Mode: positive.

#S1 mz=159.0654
5-30%: 123.081 67.055 [C5H7+] 131.086
30-100%: 95.086 123.117 113.097 113.964 83.086 99.081 113.060 [C6H9O2+] 81.071 [C6H9+] 141.091 99.045 [C5H7O2+] 128.951 71.050 [C4H7O+] 57.034 [C3H5O+] 159.066 [precursor] 95.050 [C6H7O+]
ID: Ion C7H11O4+, likely [M+H]+ of C7H10O4; structure open. Confidence 0.80. Retention 698 s.

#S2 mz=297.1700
5-30%: 111.045 [C6H7O2+] 109.065 [C7H9O+] 95.086 [C7H11+] 149.097 [C10H13O+]
30-100%: 123.081 97.065 [C6H9O+] 261.149 [C16H21O3+] 137.096 [C9H13O+] 179.106 181.086 169.087 [C9H13O3+] 99.045 [C5H7O2+] 125.060 [C7H9O2+] 139.076 [C8H11O2+] 121.102 [C9H13+] 113.060 [C6H9O2+] 279.160 [C16H23O4+] 297.168 [precursor]
ID: Ion formula probably C16H25O5+. Confidence 0.84. Retention 713 s.

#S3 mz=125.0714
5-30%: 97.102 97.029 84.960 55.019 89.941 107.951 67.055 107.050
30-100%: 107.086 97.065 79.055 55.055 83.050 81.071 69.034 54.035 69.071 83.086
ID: Ion C6H9N2O+, likely [M+H]+ of C6H8N2O; structure open. Retention 672 s.

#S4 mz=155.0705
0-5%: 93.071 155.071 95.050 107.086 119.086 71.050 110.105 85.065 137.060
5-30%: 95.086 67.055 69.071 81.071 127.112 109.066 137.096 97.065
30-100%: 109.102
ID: Ion C8H11O3+, likely [M+H]+ of C8H10O3; structure open. Much of the strong signal is not assigned to this ion. Retention 697 s.

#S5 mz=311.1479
5-30%: 97.065 [C6H9O+] 123.081 181.084 [C8H14NaO3+] 123.042 [C5H8NaO2+] 111.081 [C7H11O+] 139.076 [C8H11O2+] 193.085 [C9H14NaO3+] 99.045 [C5H7O2+] 237.111 [C11H18NaO4+] 153.091 [C9H13O2+] 93.070 [C7H9+] 135.081 [C9H11O+] 109.065 [C7H9O+] 107.086 [C8H11+] 137.096 [C9H13O+] 111.044 [C6H7O2+]
30-100%: 311.147 [precursor] 251.126 [C12H20NaO4+]
ID: Ion formula probably C14H24NaO6+. This ion alone may not settle the call. Confidence 0.87. Retention 666 s.

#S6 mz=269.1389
5-30%: 163.112 [C11H15O+] 205.123 [C13H17O2+] 209.118 [C12H17O3+] 111.081 [C7H11O+] 139.076 [C8H11O2+]
30-100%: 165.091 [C10H13O2+] 123.081 97.065 [C6H9O+] 109.065 [C7H9O+] 193.087 [C11H13O3+] 111.045 [C6H7O2+] 113.060 [C6H9O2+] 153.055 [C8H9O3+] 191.107 [C12H15O2+] 167.107 [C10H15O2+] 121.102 [C9H13+] 95.086 [C7H11+] 151.076 [C9H11O2+]
ID: Ion formula C14H21O5+; adduct and structure open. This scan alone may not settle the call. Confidence 0.96. Retention 711 s.

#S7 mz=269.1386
5-30%: 125.060 [C7H9O2+] 211.097 [C11H15O4+] 111.045 [C6H7O2+] 209.118 [C12H17O3+] 163.112 [C11H15O+] 153.055 [C8H9O3+] 121.102 [C9H13+] 151.076 [C9H11O2+] 215.107 [C14H15O2+] 193.086 [C11H13O3+] 233.118 [C14H17O3+] 113.060 [C6H9O2+]
30-100%: 123.081 97.065 [C6H9O+] 169.086 [C9H13O3+] 109.065 [C7H9O+] 165.091 [C10H13O2+] 191.107 [C12H15O2+]
ID: Ion formula C14H21O5+; adduct and structure open. This scan alone may not settle the call. Confidence 0.94. Retention 680 s.

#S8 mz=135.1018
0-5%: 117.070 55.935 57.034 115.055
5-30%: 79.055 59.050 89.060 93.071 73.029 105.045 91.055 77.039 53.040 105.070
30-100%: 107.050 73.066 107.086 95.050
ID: Ion formula C6H15O3+; adduct and structure open. Retention 669 s.

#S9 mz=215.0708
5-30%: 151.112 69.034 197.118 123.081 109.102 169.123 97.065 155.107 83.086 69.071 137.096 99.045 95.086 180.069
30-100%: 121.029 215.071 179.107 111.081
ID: Ion C13H11O3+, likely [M+H]+ of C13H10O3; structure open. Retention 707 s.

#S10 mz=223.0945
5-30%: 163.112 121.102 [C9H13+] 205.122 139.039 [C7H7O3+] 177.128 149.097 [C10H13O+] 113.060 [C6H9O2+] 205.050 177.091 177.055 159.117 181.086 [C10H13O3+] 109.065 [C7H9O+]
30-100%: 165.089 [C8H14NaO2+] 163.073 [C8H12NaO2+] 223.096 [precursor] 123.081 149.024
ID: Ion formula probably C10H16NaO4+. Confidence 0.87. Retention 690 s.

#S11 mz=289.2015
5-30%: 113.060 [C6H9O2+] 137.096 [C9H13O+] 111.081 [C7H11O+] 213.149 [C12H21O3+] 141.091 [C8H13O2+] 109.065 [C7H9O+] 99.081 [C6H11O+] 197.118
30-100%: 115.076 [C6H11O2+] 155.107 [C9H15O2+] 97.065 [C6H9O+] 101.060 [C5H9O2+] 123.081 95.086 [C7H11+] 109.102 [C8H13+] 139.076 [C8H11O2+] 121.102 [C9H13+] 99.045 [C5H7O2+]
ID: Ion C15H29O5+, likely [M+H]+ of C15H28O5; structure open. Confidence 0.74. Retention 682 s.

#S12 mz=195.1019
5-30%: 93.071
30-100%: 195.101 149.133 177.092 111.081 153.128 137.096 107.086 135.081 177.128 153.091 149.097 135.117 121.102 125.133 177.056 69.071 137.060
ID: Neutral losses: H2O to 177.092, C2H2O to 153.091, CH2O2 to 149.097, C2H4O2 to 135.081. Fragments with one fitting formula: 135.117 C10H15+, 121.102 C9H13+, 107.086 C8H11+, 93.071 C7H9+, 69.071 C5H9+. Retention 711 s.

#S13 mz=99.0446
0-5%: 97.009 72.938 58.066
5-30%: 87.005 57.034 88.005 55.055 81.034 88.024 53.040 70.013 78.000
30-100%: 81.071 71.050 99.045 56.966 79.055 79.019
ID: Ion formula probably C5H7O2+. Retention 700 s.

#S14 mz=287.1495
5-30%: 115.076 [C6H11O2+] 121.102 [C9H13+] 111.045 [C6H7O2+] 191.107 [C12H15O2+] 167.107 [C10H15O2+] 151.076 [C9H11O2+] 149.096 [C10H13O+] 111.081 [C7H11O+] 209.118 [C12H17O3+]
30-100%: 169.086 [C9H13O3+] 109.065 [C7H9O+] 123.081 111.117 [C8H15+] 97.065 [C6H9O+] 125.060 [C7H9O2+] 113.060 [C6H9O2+] 101.060 [C5H9O2+] 69.071 [C5H9+]
ID: Ion C14H23O6+, likely [M+H]+ of C14H22O6; structure open. Confidence 0.85. Retention 686 s.

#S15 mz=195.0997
5-30%: 111.081 [C7H11O+] 137.060 109.065 [C7H9O+] 153.091 [C9H13O2+] 153.128 93.070 [C7H9+] 177.055 135.081 [C9H11O+] 177.091 107.086 [C8H11+] 85.029 [C4H5O2+] 135.117 137.096 [C9H13O+] 149.096 69.071 [C5H9+] 149.133 121.102 [C9H13+]
30-100%: 195.100 [precursor]
ID: Ion formula probably C9H16NaO3+. The call may need more than this one scan. Confidence 0.73. Retention 695 s.

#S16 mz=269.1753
5-30%: 151.076 [C9H11O2+]
30-100%: 123.081 191.107 [C12H15O2+] 165.091 [C10H13O2+] 121.102 [C9H13+] 209.118 [C12H17O3+] 97.065 [C6H9O+] 109.065 [C7H9O+] 163.112 [C11H15O+] 169.086 [C9H13O3+] 113.060 [C6H9O2+] 149.097 [C10H13O+] 125.060 [C7H9O2+] 167.107 [C10H15O2+] 251.128 111.045 [C6H7O2+] 205.123 [C13H17O2+] 233.118
ID: Ion formula C15H25O4+; adduct and structure open. This scan alone may not settle the call. Confidence 0.95. Retention 689 s.

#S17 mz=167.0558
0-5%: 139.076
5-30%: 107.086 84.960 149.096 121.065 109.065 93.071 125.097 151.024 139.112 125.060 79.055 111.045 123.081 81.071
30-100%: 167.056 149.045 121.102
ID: Likely siloxane background ion. This scan alone may not settle the call. Confidence 0.93. Retention 674 s.

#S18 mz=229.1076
5-30%: 119.086 [C9H11+] 211.133 107.086 [C8H11+] 111.081 [C7H11O+] 109.102 [C8H13+] 175.112 123.117 [C9H15+] 165.128 153.091 [C9H13O2+] 97.065 [C6H9O+]
30-100%: 147.117 151.112 [C10H15O+] 101.060 [C5H9O2+] 193.123 123.081 109.065 [C7H9O+] 169.086 [C9H13O3+] 113.060 [C6H9O2+]
ID: Ion C11H17O5+, likely [M+H]+ of C11H16O5; structure open. Confidence 0.90. Retention 674 s.

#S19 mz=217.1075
0-5%: 111.080 [C7H11O+] 55.055 [C4H7+] 127.076 85.066 123.081 97.065 95.086
5-30%: 89.060 [C4H9O2+] 199.097 [C10H15O4+] 129.055 [C6H9O3+] 101.060 [C5H9O2+] 83.050 [C5H7O+] 69.071 [C5H9+] 111.117 [C8H15+]
30-100%: 173.081 [C8H13O4+] 155.071 [C8H11O3+] 111.045 [C6H7O2+] 217.107 [precursor]
ID: [M+H]+ of C10H16O5; best candidate, uncertain: Lactone G (AA-DEG), O=C1CCCCC(=O)OCCOCCO1. Confidence 0.61. Retention 691 s.
Ranked candidates for C10H16O5 [M+H]+: Lactone G (AA-DEG), O=C1CCCCC(=O)OCCOCCO1 0.61; something else 0.39

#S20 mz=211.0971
5-30%: 107.086 [C8H11+] 153.091 [C9H13O2+] 109.102 [C8H13+] 147.117 175.112 111.045 [C6H7O2+] 123.117 [C9H15+] 133.101 [C10H13+] 111.081 [C7H11O+]
30-100%: 105.034 [C7H5O+] 123.081 193.123 165.091 [C10H13O2+] 109.065 [C7H9O+] 151.112 211.097 [precursor] 151.076 [C9H11O2+] 165.128
ID: Ion C11H15O4+, likely [M+H]+ of C11H14O4; structure open. Confidence 0.84. Retention 705 s.

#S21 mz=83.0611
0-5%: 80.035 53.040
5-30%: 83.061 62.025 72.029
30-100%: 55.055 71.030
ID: Ion C4H7N2+, likely [M+H]+ of C4H6N2; structure open. Retention 679 s.

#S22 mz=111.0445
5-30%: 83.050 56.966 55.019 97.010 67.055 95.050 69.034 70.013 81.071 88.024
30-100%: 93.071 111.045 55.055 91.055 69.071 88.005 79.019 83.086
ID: Ion C6H7O2+, likely [M+H]+ of C6H6O2; structure open. Retention 672 s.

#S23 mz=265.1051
0-5%: 219.103 241.988 247.133 113.060 [C6H9O2+] 187.113 223.978
5-30%: 207.100 [C10H16NaO3+] 111.045 [C6H7O2+] 123.081 203.105 [C11H16NaO2+] 97.066 [C6H9O+] 205.123 177.091 [C9H14NaO2+] 159.117 191.068 [C9H12NaO3+] 219.138 111.006 [C3H4NaO3+]
30-100%: 265.106 [precursor]
ID: Ion formula probably C12H18NaO5+. Confidence 0.87. Retention 679 s.
Ranked candidates for C12H18O5 [M+Na]+: diethyl 4-oxocyclohexane-1,1-dicarboxylate, CCOC(=O)C1(C(=O)OCC)CCC(=O)CC1 0.14; COC(=O)C1(C)C(C)C=CCC1(C)C(=O)OO 0.03; something else 0.83

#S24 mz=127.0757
0-5%: 83.050 [C5H7O+] 57.071 [C4H9+] 55.055 83.086 82.074 110.069
5-30%: 79.055 [C6H7+] 67.055 [C5H7+] 85.065 [C5H9O+] 57.034 [C3H5O+] 71.050 [C4H7O+] 99.081 [C6H11O+]
30-100%: 81.071 [C6H9+] 109.065 [C7H9O+] 109.102 69.071 [C5H9+] 127.076 [precursor]
ID: Ion C7H11O2+, likely [M+H]+ of C7H10O2; structure open. Confidence 0.87. Retention 693 s.

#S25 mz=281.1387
5-30%: 217.123 [C14H17O2+] 135.081 [C9H11O+] 151.076 [C9H11O2+] 107.086 [C8H11+] 227.107 [C15H15O2+] 245.118 [C15H17O3+] 159.081 [C11H11O+] 165.090
30-100%: 175.112 [C12H15O+] 193.123 [C12H17O2+] 223.131 203.107 [C13H15O2+] 109.065 [C7H9O+] 281.136 111.045 [C6H7O2+] 151.112 [C10H15O+] 177.091 [C11H13O2+] 123.081
ID: Ion C15H21O5+, likely [M+H]+ of C15H20O5; structure open. Confidence 0.81. Retention 697 s.

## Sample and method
Source given for the study: C57BL/6
Mass spectrometer: Q-Exactive
Study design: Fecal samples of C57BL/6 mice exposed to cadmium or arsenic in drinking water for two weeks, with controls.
Method: nanoLC Q-Exactive positive DDA
Title: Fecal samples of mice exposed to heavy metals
